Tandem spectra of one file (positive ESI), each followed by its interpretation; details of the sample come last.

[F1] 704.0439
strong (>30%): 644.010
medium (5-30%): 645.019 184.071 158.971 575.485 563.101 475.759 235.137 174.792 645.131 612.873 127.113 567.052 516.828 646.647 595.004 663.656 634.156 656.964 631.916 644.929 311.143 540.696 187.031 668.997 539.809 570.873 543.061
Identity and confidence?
Ranked ion formulas (unconfirmed): C19H22ClF3N3O20+, score 0.99. The first would be C19H21ClF3N3O20 as [M+H]+. Under C19H22ClF3N3O20+: fragment formulas: 563.101 C18H22F3N2O15+, 127.113 C8H15O+. Retention 5.6 min.

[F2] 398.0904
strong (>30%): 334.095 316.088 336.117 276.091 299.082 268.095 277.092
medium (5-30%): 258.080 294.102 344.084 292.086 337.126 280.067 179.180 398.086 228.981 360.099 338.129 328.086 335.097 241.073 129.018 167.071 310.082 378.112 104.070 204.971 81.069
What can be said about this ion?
Small ions: 104.070 C4H10NO2+. Ranked ion formulas (unconfirmed): C17H16F3N3O3P+, score 0.09. Retention 6.0 min.

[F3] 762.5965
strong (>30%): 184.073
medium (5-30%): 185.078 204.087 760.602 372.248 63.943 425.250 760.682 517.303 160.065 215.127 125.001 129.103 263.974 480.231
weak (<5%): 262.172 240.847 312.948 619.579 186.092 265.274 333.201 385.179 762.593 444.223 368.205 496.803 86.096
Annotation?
Probably PC 34:0, C42H84NO8P, as [M+H]+. Retention 7.5 min.
Peak assignments: 762.593 C42H85NO8P+ precursor; 619.579 C37H80O4P+; 215.127 C11H19O4+; 204.087 C8H14NO5+; 186.092 C12H12NO+; 184.073 C5H15NO4P+; 86.096 C5H12N+

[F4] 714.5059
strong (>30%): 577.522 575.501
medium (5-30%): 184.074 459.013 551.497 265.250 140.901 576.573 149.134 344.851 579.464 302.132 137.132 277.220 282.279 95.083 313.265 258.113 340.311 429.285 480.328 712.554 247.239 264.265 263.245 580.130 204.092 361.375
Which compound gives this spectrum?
Best ion formula, uncertain: C39H73NO8P+. Retention 7.9 min.
Peak assignments: 577.522 C37H69O4+; 575.501 C37H67O4+; 282.279 C18H36NO+; 258.113 C15H16NO3+; 184.074 C5H15NO4P+; 137.132 C10H17+

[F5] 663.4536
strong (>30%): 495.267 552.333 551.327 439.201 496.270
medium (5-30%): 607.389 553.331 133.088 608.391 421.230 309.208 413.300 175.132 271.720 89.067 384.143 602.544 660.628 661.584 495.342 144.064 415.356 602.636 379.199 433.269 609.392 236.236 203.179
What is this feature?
Likely formula C42H63O4P ([M+H]+, ion C42H64O4P+). Class: Organic phosphoric acids and derivatives. Retention 8.2 min.
Peak assignments: 607.389 C38H56O4P+ loss of C4H8; 551.327 C34H48O4P+; 495.267 C30H40O4P+; 439.201 C26H32O4P+; 203.179 C15H23+
Structure candidates for C42H63O4P [M+H]+, most likely first: 0.31 Tris(2,4-di-tert-butylphenyl)phosphate, CC(C)(C)c1ccc(OP(=O)(Oc2ccc(C(C)(C)C)cc2C(C)(C)C)Oc2ccc(C(C)(C)C)cc2C(C)(C)C)c(C(C)(C)C)c1; 0.07 tris(2,6-ditert-butylphenyl) phosphate, CC(C)(C)c1cccc(C(C)(C)C)c1OP(=O)(Oc1c(C(C)(C)C)cccc1C(C)(C)C)Oc1c(C(C)(C)C)cccc1C(C)(C)C; 0.04 tris(2,5-ditert-butylphenyl) phosphate, CC(C)(C)c1ccc(C(C)(C)C)c(OP(=O)(Oc2cc(C(C)(C)C)ccc2C(C)(C)C)Oc2cc(C(C)(C)C)ccc2C(C)(C)C)c1; 0.58 none of these

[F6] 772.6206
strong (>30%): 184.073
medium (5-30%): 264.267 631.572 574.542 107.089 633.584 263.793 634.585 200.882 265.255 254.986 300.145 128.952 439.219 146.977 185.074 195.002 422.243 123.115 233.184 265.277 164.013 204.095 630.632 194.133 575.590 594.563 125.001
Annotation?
Probably PC O-36:2, C44H86NO7P, as [M+H]+. Retention 8.3 min.

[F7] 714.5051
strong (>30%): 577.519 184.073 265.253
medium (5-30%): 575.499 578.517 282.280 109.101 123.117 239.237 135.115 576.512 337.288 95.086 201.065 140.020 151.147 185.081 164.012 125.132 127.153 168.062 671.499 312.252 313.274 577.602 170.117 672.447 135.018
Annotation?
Likely formula C39H72NO8P ([M+H]+, ion C39H73NO8P+). Class: Glycerophospholipids. Retention 8.8 min.
Peak assignments: 671.499 C38H72O7P+ loss of HNCO; 578.517 C36H68NO4+; 577.519 C37H69O4+; 313.274 C19H37O3+; 312.252 C18H34NO3+; 282.280 C18H36NO+; 265.253 C18H33O+; 239.237 C16H31O+; 185.081 C9H13O4+; 184.073 C5H15NO4P+; 170.117 C9H16NO2+; 151.147 C11H19+; 125.132 C9H17+; 123.117 C9H15+; 109.101 C8H13+; 95.086 C7H11+

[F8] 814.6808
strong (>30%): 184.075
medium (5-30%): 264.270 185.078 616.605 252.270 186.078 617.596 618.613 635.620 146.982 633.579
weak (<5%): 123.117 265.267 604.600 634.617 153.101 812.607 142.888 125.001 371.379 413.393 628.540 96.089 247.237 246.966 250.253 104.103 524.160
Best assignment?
A weak lead: SM 41:3;O2, C46H89N2O6P, [M+NH4]+. Retention 9.4 min.
Peak assignments: 635.620 C44H79N2+; 628.540 C37H75NO4P+; 616.605 C41H78NO2+; 264.270 C18H34N+; 252.270 C17H34N+; 123.117 C9H15+

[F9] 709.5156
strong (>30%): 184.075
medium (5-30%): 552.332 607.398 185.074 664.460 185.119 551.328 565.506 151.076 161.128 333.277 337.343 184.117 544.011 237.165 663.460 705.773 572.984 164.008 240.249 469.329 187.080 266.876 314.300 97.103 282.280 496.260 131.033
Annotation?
Precursor loses C2H7N to 664.460. Retention 9.5 min.

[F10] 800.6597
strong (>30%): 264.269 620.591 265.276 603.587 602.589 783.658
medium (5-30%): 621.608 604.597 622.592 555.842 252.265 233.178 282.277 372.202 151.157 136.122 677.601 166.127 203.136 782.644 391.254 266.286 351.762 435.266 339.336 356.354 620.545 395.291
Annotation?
Likely formula C46H89NO9 ([M+H]+, ion C46H90NO9+). Retention 11.9 min.
Peak assignments: 782.644 C46H88NO8+ loss of H2O; 622.592 C43H76NO+; 620.545 C35H74NO7+; 603.587 C44H75+; 602.589 C40H76NO2+; 372.202 C18H30NO7+; 356.354 C22H46NO2+; 282.277 C18H36NO+; 266.286 C18H36N+; 264.269 C18H34N+

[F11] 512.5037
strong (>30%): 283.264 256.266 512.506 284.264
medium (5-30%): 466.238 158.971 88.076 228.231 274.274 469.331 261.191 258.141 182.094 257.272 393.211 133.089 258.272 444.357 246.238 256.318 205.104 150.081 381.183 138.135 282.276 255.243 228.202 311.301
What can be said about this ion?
Best ion formula, uncertain: C32H66NO3+. Retention 13.0 min.

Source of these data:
Mass spectrometer: maXis
Preparation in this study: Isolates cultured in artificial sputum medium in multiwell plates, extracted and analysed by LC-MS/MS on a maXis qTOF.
Run details: run type: pooled QC
Study: CF Strains ASM Media
Tags: Cystic Fibrosis, isolates, pathogen
